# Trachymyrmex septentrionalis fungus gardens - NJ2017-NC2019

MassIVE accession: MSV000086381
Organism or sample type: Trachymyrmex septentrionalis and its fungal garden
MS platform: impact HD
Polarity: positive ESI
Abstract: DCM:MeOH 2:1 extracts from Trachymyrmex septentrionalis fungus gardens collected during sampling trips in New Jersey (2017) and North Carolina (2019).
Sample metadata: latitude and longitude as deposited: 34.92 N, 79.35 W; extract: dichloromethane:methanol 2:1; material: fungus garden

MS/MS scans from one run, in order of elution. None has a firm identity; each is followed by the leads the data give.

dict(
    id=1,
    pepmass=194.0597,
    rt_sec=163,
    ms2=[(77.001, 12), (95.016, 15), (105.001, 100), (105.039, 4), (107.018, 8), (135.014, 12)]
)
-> Ranked ion formulas (unconfirmed): C5H12N3O3S+ (score 0.19, explains 39%). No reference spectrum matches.

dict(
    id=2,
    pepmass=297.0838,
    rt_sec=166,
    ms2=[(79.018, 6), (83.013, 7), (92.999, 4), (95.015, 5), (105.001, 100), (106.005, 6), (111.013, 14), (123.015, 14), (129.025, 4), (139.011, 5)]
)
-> By mass alone: 83.013 C4H3O2+, 79.018 C5H3O+. Formula: undetermined. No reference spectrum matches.

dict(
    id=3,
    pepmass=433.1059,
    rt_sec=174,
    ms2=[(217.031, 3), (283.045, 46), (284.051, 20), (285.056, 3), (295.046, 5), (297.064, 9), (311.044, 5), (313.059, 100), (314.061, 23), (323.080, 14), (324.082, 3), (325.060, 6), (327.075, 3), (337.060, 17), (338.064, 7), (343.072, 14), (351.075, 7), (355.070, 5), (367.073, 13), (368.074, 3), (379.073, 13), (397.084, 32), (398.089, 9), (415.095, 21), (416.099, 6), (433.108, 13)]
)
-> Losses from the precursor: H2O to 415.095, 2 H2O to 397.084, 3 H2O to 379.073. Ranked ion formulas (unconfirmed): C18H22N2NaO7S+ (score 0.13, explains 90%). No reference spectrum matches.

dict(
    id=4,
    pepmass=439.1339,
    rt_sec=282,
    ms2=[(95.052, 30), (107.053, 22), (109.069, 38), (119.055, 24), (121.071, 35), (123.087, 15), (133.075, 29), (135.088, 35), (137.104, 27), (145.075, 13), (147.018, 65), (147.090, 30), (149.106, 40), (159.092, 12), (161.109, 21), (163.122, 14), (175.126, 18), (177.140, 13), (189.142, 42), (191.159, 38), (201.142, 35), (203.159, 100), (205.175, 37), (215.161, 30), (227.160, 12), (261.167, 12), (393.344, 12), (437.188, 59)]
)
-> By mass alone: 159.092 C10H11N2+. Formula: undetermined. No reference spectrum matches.

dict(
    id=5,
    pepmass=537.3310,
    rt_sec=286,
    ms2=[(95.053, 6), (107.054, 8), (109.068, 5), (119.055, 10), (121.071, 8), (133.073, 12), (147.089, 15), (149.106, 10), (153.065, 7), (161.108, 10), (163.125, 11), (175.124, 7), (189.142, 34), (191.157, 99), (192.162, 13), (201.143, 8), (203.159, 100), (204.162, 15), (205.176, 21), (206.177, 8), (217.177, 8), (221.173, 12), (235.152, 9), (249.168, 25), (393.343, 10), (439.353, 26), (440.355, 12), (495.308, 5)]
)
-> Losses from the precursor: H3PO4 to 439.353. By mass alone: 161.108 C10H13N2+. Formula: undetermined. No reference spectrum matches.

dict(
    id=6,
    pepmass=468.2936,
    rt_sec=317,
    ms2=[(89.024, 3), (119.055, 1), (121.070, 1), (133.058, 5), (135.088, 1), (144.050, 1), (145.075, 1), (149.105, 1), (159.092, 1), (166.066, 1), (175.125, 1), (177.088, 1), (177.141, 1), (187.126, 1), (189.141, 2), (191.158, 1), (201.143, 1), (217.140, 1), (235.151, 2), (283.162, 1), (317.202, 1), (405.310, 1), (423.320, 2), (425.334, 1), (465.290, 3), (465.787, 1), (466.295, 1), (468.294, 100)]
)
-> By mass alone: 166.066 C12H8N+, 159.092 C10H11N2+. Formula: undetermined. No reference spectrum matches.

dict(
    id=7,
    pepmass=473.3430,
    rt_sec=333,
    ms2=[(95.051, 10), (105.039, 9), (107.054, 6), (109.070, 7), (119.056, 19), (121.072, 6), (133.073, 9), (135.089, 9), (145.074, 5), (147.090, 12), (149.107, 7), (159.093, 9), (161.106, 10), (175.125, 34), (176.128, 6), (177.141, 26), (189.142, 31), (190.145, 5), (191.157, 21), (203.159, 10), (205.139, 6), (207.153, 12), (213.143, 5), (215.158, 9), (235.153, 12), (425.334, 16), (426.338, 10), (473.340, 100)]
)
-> By mass alone: 149.107 C9H13N2+. Formula: undetermined. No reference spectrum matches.

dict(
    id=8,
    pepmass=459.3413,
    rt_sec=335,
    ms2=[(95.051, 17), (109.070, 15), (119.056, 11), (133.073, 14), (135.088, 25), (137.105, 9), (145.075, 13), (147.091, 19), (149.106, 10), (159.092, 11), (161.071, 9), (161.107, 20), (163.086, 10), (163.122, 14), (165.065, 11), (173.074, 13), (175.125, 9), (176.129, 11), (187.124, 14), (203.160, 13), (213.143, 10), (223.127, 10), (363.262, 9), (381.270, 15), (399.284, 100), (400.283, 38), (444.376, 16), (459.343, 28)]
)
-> By mass alone: 161.107 C10H13N2+. Formula: undetermined. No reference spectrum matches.

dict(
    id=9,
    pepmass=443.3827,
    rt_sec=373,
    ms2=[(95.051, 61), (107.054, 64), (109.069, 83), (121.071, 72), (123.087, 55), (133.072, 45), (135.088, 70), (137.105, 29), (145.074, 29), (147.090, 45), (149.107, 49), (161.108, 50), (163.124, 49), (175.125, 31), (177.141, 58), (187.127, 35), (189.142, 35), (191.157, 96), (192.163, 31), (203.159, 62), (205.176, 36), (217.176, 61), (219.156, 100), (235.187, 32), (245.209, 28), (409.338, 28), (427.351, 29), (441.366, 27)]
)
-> By mass alone: 161.108 C10H13N2+. Formula: undetermined. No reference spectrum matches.

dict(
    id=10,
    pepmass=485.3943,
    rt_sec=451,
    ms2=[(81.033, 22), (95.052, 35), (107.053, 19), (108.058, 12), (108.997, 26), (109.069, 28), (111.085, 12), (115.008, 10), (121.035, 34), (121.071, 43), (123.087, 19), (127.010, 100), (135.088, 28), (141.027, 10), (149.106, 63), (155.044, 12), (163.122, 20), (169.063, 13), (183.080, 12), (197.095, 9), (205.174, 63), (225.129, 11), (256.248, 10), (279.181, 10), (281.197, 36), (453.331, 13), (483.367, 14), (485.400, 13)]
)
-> By mass alone: 81.033 C5H5O+. Formula: undetermined. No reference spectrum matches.

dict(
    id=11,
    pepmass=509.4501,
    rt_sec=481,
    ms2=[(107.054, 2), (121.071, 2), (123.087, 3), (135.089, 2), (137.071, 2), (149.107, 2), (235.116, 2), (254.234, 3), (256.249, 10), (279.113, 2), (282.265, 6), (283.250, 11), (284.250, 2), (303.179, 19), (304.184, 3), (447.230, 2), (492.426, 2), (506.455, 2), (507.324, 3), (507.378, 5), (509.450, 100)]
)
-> By mass alone: 149.107 C9H13N2+, 137.071 C7H9N2O+. Formula: undetermined. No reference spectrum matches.
